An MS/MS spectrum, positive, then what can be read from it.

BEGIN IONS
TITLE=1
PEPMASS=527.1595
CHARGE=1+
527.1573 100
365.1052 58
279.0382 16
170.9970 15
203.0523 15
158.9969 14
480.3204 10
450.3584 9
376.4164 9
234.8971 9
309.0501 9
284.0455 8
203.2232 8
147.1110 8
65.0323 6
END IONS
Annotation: Ion formula probably C18H32NaO16+. It comes off at 0.3 min.

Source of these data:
Source: Homo sapiens
Instrument: Q Exactive
Sample: material: skin swab
Dataset: Pharm vs Control Skin study
Tags: Skin, Metabolomics, Drugs
Accession: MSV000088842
